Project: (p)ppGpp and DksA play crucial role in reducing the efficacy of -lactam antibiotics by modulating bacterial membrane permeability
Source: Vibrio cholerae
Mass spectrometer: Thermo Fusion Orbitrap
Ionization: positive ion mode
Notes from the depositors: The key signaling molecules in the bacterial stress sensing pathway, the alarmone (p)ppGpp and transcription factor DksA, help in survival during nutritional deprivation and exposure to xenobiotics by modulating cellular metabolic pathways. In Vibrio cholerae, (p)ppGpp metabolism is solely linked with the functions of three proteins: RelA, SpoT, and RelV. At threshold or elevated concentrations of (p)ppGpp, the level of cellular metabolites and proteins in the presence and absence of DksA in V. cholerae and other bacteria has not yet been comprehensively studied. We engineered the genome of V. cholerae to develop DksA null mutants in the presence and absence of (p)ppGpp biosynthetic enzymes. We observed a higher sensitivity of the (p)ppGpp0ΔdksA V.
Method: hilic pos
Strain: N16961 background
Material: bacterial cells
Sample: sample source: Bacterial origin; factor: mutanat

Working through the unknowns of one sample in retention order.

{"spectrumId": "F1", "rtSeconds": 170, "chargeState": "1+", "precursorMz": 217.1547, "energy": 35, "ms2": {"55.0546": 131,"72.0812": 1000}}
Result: [M+H]+ of C10H20N2O3; a weak lead is Valylvaline, CC(C)C(N)C(=O)NC(C(=O)O)C(C)C or something close to it. Likely class: Carboxylic acids and derivatives.
Annotated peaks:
  72.0812 C4H10N+ (loss of C6H11NO3)
  55.0546 C4H7+ (loss of C6H14N2O3)
Structure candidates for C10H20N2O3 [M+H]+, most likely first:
  Valylvaline, CC(C)C(N)C(=O)NC(C(=O)O)C(C)C: 57%
  none of these: 43%

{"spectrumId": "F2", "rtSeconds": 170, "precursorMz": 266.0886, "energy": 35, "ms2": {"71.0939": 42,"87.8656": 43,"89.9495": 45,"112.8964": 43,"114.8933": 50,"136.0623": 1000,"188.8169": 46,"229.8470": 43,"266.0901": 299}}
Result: Likely formula C10H11N5O4 ([M+H]+, ion C10H12N5O4+). This scan alone may not settle the call.
Annotated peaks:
  266.0901 C10H12N5O4+ precursor
  136.0623 C5H6N5+ (loss of C5H6O4)
Structure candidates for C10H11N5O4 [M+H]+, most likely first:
  5'-dehydroadenosine, Nc1ncnc2c1ncn2C1OC(C=O)C(O)C1O: 30%
  Adenosine dialdehyde, Nc1ncnc2c1ncn2C(C=O)OC(C=O)CO: 12%
  Nc1ncnc2c1ncn2C1OC(CO)C2OOC21: 5%
  3'-oxo-adenosine, Nc1ncnc2c1ncn2C1OC(CO)C(=O)C1O: 3%
  none of these: 50%

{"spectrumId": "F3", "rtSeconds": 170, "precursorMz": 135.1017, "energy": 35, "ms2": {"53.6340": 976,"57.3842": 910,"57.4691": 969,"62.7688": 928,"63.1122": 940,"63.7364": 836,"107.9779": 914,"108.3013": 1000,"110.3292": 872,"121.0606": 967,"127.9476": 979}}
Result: Likely formula C6H14O3 ([M+H]+, ion C6H15O3+). Some main peaks are unassigned, so the spectrum may be mixed.

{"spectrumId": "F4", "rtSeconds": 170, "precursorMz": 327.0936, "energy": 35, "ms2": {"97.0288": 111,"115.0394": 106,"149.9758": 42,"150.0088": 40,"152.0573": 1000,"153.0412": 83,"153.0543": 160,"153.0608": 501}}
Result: No confident match or formula. The spectrum may be mixed.

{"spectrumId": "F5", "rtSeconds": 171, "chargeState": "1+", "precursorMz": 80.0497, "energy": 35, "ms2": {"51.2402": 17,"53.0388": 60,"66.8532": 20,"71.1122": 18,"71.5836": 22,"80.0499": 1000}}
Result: Composition C5H6N+; not identified further. This scan alone may not settle the call.

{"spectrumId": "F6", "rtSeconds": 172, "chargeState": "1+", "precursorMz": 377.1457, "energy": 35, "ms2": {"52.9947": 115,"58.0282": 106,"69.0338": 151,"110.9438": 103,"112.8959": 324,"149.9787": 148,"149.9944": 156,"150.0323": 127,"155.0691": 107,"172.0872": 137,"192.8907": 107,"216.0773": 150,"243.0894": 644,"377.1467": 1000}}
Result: [M+H]+ of C17H20N4O6, probably Riboflavin, Cc1cc2nc3c(=O)[nH]c(=O)nc-3n(CC(O)C(O)C(O)CO)c2cc1C. Likely class: Pteridines and derivatives.
Annotated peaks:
  377.1467 C17H21N4O6+ precursor
  243.0894 C12H11N4O2+ (piece *n1c2nc(=O)[nH]c(=O)c-2nc2cc(C)c(C)cc21)
  216.0773 C11H10N3O2+ (loss of C6H11NO4)
  172.0872 C10H10N3+
  155.0691 C6H9N3O2+•
  150.0323 C8H6O3+•
  69.0338 C4H5O+
  58.0282 C2H4NO+
Structure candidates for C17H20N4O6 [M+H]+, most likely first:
  Riboflavin, Cc1cc2nc3c(=O)[nH]c(=O)nc-3n(CC(O)C(O)C(O)CO)c2cc1C: 85%
  Cc1cc2nc(-c3nnco3)c(=O)n(CC(O)C(O)C(O)CO)c2cc1C: 4%
  none of these: 11%

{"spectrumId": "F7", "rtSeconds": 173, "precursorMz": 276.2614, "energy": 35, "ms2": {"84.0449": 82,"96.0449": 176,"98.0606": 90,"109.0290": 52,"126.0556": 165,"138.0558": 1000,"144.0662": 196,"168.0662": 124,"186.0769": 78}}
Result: Tentative composition C16H35O3+. What was isolated is the M+1 isotope of that ion. The spectrum may be mixed.

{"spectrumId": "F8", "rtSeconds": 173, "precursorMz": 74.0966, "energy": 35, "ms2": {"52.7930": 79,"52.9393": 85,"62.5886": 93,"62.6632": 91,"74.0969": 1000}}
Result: Composition C4H12N+; not identified further. This scan alone may not settle the call.

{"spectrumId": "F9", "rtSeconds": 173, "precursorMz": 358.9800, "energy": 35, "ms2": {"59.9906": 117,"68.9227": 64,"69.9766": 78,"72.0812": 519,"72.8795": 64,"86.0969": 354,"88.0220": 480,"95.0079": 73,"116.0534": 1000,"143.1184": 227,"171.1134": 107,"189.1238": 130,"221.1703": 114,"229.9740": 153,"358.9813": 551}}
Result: Unassigned.

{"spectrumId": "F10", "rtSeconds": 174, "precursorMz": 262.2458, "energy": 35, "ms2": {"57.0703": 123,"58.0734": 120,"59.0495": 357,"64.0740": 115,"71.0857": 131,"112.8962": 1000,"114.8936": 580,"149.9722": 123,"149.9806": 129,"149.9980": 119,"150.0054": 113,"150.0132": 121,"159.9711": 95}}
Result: Composition C15H33O3+; not identified further. What was isolated is the M+1 isotope of that ion.

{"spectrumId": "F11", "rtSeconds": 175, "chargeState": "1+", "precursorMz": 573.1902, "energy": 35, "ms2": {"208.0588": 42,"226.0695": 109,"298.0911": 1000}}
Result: Likely formula C11H17NO7 ([2M+Na]+, ion C22H34N2NaO14+). Another ion of the same compound would help confirm this.
Annotated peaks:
  298.0911 C11H17NNaO7+
  226.0695 C8H13NNaO5+
  208.0588 C8H11NNaO4+

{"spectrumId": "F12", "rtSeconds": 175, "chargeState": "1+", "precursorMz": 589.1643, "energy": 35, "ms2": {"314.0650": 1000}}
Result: Composition C22H34KN2O14+; not identified further. Another ion of the same compound would help confirm this.
Annotated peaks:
  314.0650 C11H17KNO7+

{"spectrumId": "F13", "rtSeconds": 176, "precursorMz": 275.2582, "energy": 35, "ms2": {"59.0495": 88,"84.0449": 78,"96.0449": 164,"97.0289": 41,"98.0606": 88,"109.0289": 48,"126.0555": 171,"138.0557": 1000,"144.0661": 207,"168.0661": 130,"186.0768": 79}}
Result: Likely formula C16H34O3 ([M+H]+, ion C16H35O3+). Some main peaks are unassigned, so the spectrum may be mixed.

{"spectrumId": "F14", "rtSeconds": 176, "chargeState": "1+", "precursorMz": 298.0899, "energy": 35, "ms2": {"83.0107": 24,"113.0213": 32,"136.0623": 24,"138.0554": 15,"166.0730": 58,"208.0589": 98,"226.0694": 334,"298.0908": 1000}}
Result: Likely formula C11H17NO7 ([M+Na]+, ion C11H17NNaO7+).
Annotated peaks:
  298.0908 C11H17NNaO7+ precursor
  226.0694 C8H13NNaO5+ (loss of C3H4O2)
  208.0589 C8H11NNaO4+ (loss of C3H6O3)
  138.0554 C7H8NO2+ (loss of C4H9NaO5)
  113.0213 C3H6NaO3+ (loss of C8H11NO4)
  83.0107 C2H4NaO2+
Structure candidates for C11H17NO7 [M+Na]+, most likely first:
  CC(O)=NC1C2OCC(O2)C(O)C1OC(C)C(=O)O: 25%
  CC(=O)NC1C2COC(O2)C(O)C1OC(C)C(=O)O: 10%
  C=CC(=O)OC(C(C=O)NC(C)=O)C(O)C(O)CO: 5%
  none of these: 60%

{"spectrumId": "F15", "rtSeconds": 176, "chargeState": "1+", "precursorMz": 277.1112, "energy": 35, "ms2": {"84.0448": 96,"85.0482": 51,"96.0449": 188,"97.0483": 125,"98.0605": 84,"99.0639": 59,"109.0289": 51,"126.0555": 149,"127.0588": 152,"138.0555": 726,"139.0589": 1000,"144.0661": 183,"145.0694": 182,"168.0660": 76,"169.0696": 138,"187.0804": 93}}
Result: Composition C11H18NO7+; not identified further. What was isolated is the M+1 isotope of that ion.
